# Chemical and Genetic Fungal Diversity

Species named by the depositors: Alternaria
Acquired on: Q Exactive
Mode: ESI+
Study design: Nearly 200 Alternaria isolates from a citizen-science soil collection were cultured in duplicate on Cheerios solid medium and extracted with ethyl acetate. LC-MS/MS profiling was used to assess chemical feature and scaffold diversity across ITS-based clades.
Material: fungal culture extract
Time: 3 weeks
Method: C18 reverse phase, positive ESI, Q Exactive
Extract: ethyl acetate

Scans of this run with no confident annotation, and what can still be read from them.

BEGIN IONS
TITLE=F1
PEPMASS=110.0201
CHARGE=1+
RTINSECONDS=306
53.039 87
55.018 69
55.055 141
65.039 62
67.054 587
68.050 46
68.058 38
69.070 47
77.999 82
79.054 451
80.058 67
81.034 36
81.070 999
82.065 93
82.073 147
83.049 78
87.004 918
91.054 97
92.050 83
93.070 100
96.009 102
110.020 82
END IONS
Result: Small ions: 65.039 C5H5+, 55.018 C3H3O+.

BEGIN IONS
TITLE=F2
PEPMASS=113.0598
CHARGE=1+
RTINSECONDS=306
53.003 17
57.034 12
67.054 45 C5H7+ loss of CH2O2
68.050 34
69.034 626 C4H5O+ loss of C2H4O
69.070 29 C5H9+ loss of CO2
70.029 53
70.037 19
70.065 22
71.049 30 C4H7O+ loss of C2H2O
72.081 8
79.054 41
85.029 8
85.065 14
86.060 15
95.049 27 C6H7O+ loss of H2O
95.086 18
96.008 27
96.044 9
96.081 53
97.065 15
113.060 999 C6H9O2+ precursor
END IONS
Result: Tentatively (Hydroxyethyl)methacrylate, C=C(C)C(=O)OCCO (C6H10O3, [M+H-H2O]+). (p = 0.67).
Ranked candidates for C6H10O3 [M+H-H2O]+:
- (Hydroxyethyl)methacrylate, C=C(C)C(=O)OCCO, p=67%
- something else, p=33%

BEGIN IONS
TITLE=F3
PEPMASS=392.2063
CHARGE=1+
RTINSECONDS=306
57.070 54 C4H9+
70.065 50 C4H8N+
71.086 80 C5H11+
84.044 31
93.070 40
109.065 51 C7H9O+
113.060 70 C6H9O2+
121.065 30
135.081 335 C9H11O+
144.066 84 C6H10NO3+
149.023 498 C8H5O3+
150.027 50
161.060 39
166.086 53 C9H12NO2+
167.034 60 C8H7O4+
196.097 999 C10H14NO3+ loss of C11H16O3
197.100 67
236.092 60 C12H14NO4+ loss of C9H16O2
274.178 266
275.182 29
278.139 216 C15H20NO4+ loss of C6H10O2
392.209 32 C21H30NO6+ precursor
END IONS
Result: Best ion formula, uncertain: C21H30NO6+. (p = 0.63)

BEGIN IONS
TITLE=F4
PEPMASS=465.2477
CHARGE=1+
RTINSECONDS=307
70.065 63 C4H8N+
72.081 19 C4H10N+
81.070 21 C6H9+
86.060 22 C4H8NO+
108.042 34 C4H7NNaO+
109.050 38
109.065 17 C7H9O+
120.081 47 C8H10N+
151.060 30
164.068 43 C7H11NNaO2+
166.086 22 C9H12NO2+
178.084 17 C8H13NNaO2+
208.095 25 C9H15NNaO3+
233.138 16 C10H18N4NaO+
268.106 118 C13H15N3NaO2+ loss of C11H19NO2
276.157 22 C14H23NNaO3+ loss of C10H11N3O
288.157 25 C15H23NNaO3+ loss of C9H11N3O
303.168 18 C15H24N2NaO3+ loss of C9H10N2O
304.175 25 C15H25N2NaO3+•
311.112 51 C14H16N4NaO3+ loss of C10H18O
331.163 60 C16H24N2NaO4+ loss of C8H10N2
465.247 999 C24H34N4NaO4+ precursor
END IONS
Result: Best ion formula, uncertain: C24H34N4NaO4+. (p = 0.63)

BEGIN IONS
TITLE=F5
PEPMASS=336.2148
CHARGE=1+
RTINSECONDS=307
67.055 25 C5H7+
69.070 22 C5H9+
70.065 135 C4H8N+
81.070 48 C6H9+
86.060 151 C4H8NO+
93.070 26 C7H9+
95.086 42 C7H11+
107.086 26 C8H11+
109.065 43 C7H9O+
109.101 30 C8H13+
121.101 24 C9H13+
126.092 23 C7H12NO+
135.081 84 C9H11O+
138.091 56 C8H12NO+ loss of C9H19NaO3
154.084 79 C6H13NNaO2+ loss of C11H18O2
177.140 22
210.111 23 C9H17NNaO3+ loss of C8H14O
268.191 34 C15H26NO3+ loss of C2H5NaO
294.204 98 C15H29NNaO3+ loss of C2H2O
295.207 32
318.169 25
336.215 999 C17H31NNaO4+ precursor
END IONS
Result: Likely formula C17H31NO4 ([M+Na]+, ion C17H31NNaO4+). Another ion of the same compound would help confirm this. (p = 0.77)

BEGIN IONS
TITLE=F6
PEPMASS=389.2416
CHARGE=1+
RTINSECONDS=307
70.065 12
81.070 9
86.060 6
95.086 7
109.101 5
135.081 26 C9H11O+
181.135 5
189.100 5
190.084 384 C9H13NNaO2+ loss of C11H21NO2
191.087 25
196.097 13
222.147 7
233.090 30 C10H14N2NaO3+ loss of C10H20O
371.229 23
389.241 999 C20H34N2NaO4+ precursor
END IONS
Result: Likely formula C20H34N2O4 ([M+Na]+, ion C20H34N2NaO4+). (p = 0.85)

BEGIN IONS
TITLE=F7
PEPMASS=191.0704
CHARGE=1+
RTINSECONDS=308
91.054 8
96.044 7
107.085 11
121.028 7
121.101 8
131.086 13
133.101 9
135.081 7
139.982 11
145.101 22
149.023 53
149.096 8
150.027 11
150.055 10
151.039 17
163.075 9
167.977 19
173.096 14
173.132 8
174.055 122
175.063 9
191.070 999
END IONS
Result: Probably not a sample metabolite as such: calcium adduct ion, CaC5H15N2O3+. (p = 0.57)

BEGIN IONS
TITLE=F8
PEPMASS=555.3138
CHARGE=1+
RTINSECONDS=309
70.065 64
81.070 23
86.060 100
87.063 19
95.049 18
95.086 20
107.049 25
107.086 17
109.065 61 C7H9O+
109.101 14
185.042 30
255.150 33
269.128 23
271.144 39
275.074 53 C9H16NaO8+
277.090 999 C9H18NaO8+
278.093 50
304.188 17
359.161 15
360.153 14
463.265 14
555.314 871 C27H48NaO10+ precursor
END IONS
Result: Likely formula C27H48O10 ([M+Na]+, ion C27H48NaO10+). (p = 0.80)

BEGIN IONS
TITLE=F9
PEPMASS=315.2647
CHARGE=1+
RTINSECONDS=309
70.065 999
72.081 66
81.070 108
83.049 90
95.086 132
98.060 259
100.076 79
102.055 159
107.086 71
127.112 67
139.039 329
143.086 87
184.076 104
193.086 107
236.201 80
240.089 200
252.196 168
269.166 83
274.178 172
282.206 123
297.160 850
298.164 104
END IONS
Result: Small ions: 127.112 C8H15O+, 107.086 C8H11+, 102.055 C4H8NO2+, 100.076 C5H10NO+, 98.060 C5H8NO+, 95.086 C7H11+, 83.049 C5H7O+, 81.070 C6H9+, 72.081 C4H10N+, 70.065 C4H8N+.

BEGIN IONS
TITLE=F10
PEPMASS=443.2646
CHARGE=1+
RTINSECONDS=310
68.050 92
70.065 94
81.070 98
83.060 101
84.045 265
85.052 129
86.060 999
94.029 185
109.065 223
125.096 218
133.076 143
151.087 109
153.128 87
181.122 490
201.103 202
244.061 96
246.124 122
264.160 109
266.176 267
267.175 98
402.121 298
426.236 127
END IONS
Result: Best ion formula, uncertain: C23H39O8+. The call may need more than this one scan. Much of the strong signal is not assigned to this ion.

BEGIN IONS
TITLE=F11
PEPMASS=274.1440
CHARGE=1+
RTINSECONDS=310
69.070 737 C5H9+
70.065 671 C4H8N+
71.049 38
71.069 258
83.086 32
114.055 30
118.065 160 C8H8N+ loss of C8H12O3
130.065 191 C9H8N+ loss of C7H12O3
144.081 29
146.060 161 C9H8NO+ loss of C7H12O2
160.076 503 C10H10NO+ loss of C6H10O2
161.079 32
170.060 56 C11H8NO+ loss of C5H12O2
188.071 509 C11H10NO2+ loss of C5H10O
189.074 36
198.128 80 C14H16N+ loss of C2H4O3
206.081 999 C11H12NO3+ loss of C5H8
207.085 63
218.081 87 C12H12NO3+ loss of C4H8
255.215 71
257.081 37
274.144 472 C16H20NO3+ precursor
END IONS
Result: Likely formula C16H19NO3 ([M+H]+, ion C16H20NO3+). This scan alone may not settle the call. (p = 0.71)

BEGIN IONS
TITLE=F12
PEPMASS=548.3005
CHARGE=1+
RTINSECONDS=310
67.054 137 C5H7+
69.070 189 C5H9+
70.065 253 C4H8N+
81.070 249 C6H9+
83.086 152 C6H11+
86.060 290 C4H8NO+
93.070 107 C7H9+
95.049 134 C6H7O+
95.086 268 C7H11+
97.101 140 C7H13+
103.039 147 C4H7O3+
107.049 180 C7H7O+
109.065 133 C7H9O+
109.101 193 C8H13+
121.101 120 C9H13+
123.117 105 C9H15+
142.027 999 C2H9NO4P+
154.123 107 C9H16NO+
371.258 126 C24H35O3+ loss of C2H12NO6P
487.245 173 C24H40O8P+ loss of C2H7NO
531.316 117
548.300 352 C26H47NO9P+ precursor
END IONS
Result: Tentatively AKML D, CC1CCCC=CCCCCCCCCC(O)C(O)C2OC2C(OP(=O)(O)OCCN)CC=CC(=O)O1 (C26H46NO9P, [M+H]+). (p = 0.68).
Ranked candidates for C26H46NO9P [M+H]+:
- AKML D, CC1CCCC=CCCCCCCCCC(O)C(O)C2OC2C(OP(=O)(O)OCCN)CC=CC(=O)O1, p=68%
- something else, p=32%

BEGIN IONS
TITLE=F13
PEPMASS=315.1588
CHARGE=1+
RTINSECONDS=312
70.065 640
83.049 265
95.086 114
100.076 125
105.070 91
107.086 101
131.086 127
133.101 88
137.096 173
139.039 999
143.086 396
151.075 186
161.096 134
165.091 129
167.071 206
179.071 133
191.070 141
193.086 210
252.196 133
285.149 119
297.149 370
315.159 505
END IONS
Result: Mass differences fit H2O to 297.149, CH2O to 285.149. Small ions: 167.071 C9H11O3+, 165.091 C10H13O2+, 151.075 C9H11O2+, 143.086 C11H11+, 139.039 C7H7O3+, 137.096 C9H13O+, 133.101 C10H13+, 131.086 C10H11+, 107.086 C8H11+, 105.070 C8H9+, 100.076 C5H10NO+, 95.086 C7H11+, 83.049 C5H7O+, 70.065 C4H8N+.

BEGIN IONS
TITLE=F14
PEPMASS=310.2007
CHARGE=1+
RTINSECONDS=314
69.070 103 C5H9+
70.065 999 C4H8N+
81.070 72 C6H9+
86.060 50 C4H8NO+
96.044 57 C5H6NO+
107.086 69 C8H11+
116.071 457 C5H10NO2+ loss of C12H18O2
121.101 53 C9H13+ loss of C8H15NO4
125.096 85 C8H13O+ loss of C9H15NO3
126.091 119 C7H12NO+ loss of C10H16O3
128.071 99 C6H10NO2+ loss of C11H18O2
135.081 88 C9H11O+ loss of C8H17NO3
139.112 90 C9H15O+ loss of C8H13NO3
250.180 105 C15H24NO2+ loss of C2H4O2
264.196 131 C16H26NO2+ loss of CH2O2
268.191 253 C15H26NO3+ loss of C2H2O
269.194 73
270.207 57
275.201 54
292.189 94
293.214 52
310.200 257 C17H28NO4+ precursor
END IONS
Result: Likely formula C17H27NO4 ([M+H]+, ion C17H28NO4+). (p = 0.80)

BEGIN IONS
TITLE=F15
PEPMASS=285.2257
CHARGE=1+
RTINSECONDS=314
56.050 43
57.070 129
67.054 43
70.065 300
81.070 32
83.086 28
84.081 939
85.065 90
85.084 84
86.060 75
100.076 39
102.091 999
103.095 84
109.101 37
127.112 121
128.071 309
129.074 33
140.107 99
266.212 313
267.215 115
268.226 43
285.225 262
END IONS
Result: Small ions: 127.112 C8H15O+, 102.091 C5H12NO+, 85.065 C5H9O+, 84.081 C5H10N+, 70.065 C4H8N+, 57.070 C4H9+.

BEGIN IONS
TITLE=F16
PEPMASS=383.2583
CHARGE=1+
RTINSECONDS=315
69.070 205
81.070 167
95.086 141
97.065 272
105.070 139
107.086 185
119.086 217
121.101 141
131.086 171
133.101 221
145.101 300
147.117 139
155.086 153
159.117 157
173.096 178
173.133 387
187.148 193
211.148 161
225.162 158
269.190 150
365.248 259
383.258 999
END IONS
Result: Mass differences fit H2O to 365.248. Small ions: 173.133 C13H17+, 159.117 C12H15+, 155.086 C12H11+, 147.117 C11H15+, 145.101 C11H13+, 133.101 C10H13+, 131.086 C10H11+, 121.101 C9H13+, 119.086 C9H11+, 107.086 C8H11+, 105.070 C8H9+, 97.065 C6H9O+, 95.086 C7H11+, 81.070 C6H9+, 69.070 C5H9+.

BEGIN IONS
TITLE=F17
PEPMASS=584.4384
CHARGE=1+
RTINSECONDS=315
86.096 999 C5H12N+
87.100 25
132.102 14
199.181 710 C11H23N2O+
200.184 43
227.176 968 C12H23N2O2+
228.179 64
245.186 133 C12H25N2O3+
267.243 26
295.238 62 C17H31N2O2+
317.184 14
340.259 328 C18H34N3O3+
341.263 31
358.270 83 C18H36N3O4+
408.323 14
425.349 85 C23H45N4O3+ loss of C7H13NO3
453.343 100 C24H45N4O4+ loss of C6H13NO2
454.349 11
471.354 17
584.440 121 C30H58N5O6+ precursor
END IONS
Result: [M+H]+ of C30H57N5O6; a weak lead is CC(C)CC(N)C(=O)NC(CC(C)C)C(=O)NC(CC(C)C)C(=O)NC(CC(C)C)C(=O)NC(CC(C)C)C(=O)O or something close to it. (p = 0.51).
Ranked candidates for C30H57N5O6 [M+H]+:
- CC(C)CC(N)C(=O)NC(CC(C)C)C(=O)NC(CC(C)C)C(=O)NC(CC(C)C)C(=O)NC(CC(C)C)C(=O)O, p=24%
- something else, p=76%

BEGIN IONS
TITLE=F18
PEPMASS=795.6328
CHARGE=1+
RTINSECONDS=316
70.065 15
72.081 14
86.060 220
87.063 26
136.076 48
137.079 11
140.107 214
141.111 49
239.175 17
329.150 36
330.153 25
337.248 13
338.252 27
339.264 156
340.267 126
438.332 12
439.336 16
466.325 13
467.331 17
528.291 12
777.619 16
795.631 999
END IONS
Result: Small ions: 140.107 C8H14NO+, 136.076 C8H10NO+, 86.060 C4H8NO+, 72.081 C4H10N+, 70.065 C4H8N+.

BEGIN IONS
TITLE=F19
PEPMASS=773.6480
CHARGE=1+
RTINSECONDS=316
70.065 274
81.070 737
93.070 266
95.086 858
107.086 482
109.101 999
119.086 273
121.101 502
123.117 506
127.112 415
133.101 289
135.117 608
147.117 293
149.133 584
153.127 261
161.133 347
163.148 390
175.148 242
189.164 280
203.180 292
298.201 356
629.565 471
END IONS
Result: Small ions: 163.148 C12H19+, 161.133 C12H17+, 153.127 C10H17O+, 149.133 C11H17+, 147.117 C11H15+, 135.117 C10H15+, 133.101 C10H13+, 127.112 C8H15O+, 123.117 C9H15+, 121.101 C9H13+, 119.086 C9H11+, 109.101 C8H13+, 107.086 C8H11+, 95.086 C7H11+, 93.070 C7H9+, 81.070 C6H9+, 70.065 C4H8N+.

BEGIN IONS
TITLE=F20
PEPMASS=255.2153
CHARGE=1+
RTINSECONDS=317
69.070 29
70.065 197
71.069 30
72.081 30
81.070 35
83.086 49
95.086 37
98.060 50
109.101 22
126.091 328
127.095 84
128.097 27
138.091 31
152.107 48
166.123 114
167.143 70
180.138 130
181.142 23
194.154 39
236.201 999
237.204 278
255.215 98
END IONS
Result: Unassigned.

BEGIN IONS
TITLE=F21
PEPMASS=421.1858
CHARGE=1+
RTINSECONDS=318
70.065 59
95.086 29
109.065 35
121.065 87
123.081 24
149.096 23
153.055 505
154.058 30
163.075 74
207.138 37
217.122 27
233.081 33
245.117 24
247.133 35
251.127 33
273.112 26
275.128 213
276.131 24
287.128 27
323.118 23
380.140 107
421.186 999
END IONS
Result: Mass differences fit C6H10O4 to 275.128. Small ions: 153.055 C8H9O3+, 121.065 C8H9O+, 109.065 C7H9O+, 95.086 C7H11+, 70.065 C4H8N+.

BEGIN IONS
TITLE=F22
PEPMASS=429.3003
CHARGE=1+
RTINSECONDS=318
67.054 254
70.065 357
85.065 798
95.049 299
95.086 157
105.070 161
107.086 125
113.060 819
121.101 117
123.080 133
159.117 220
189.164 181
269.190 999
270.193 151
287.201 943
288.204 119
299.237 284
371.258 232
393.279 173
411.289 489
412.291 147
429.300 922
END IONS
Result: Mass differences fit H2O to 411.289, 2 H2O to 393.279. Small ions: 159.117 C12H15+, 123.080 C8H11O+, 121.101 C9H13+, 113.060 C6H9O2+, 107.086 C8H11+, 105.070 C8H9+, 95.086 C7H11+, 95.049 C6H7O+, 85.065 C5H9O+, 70.065 C4H8N+, 67.054 C5H7+.
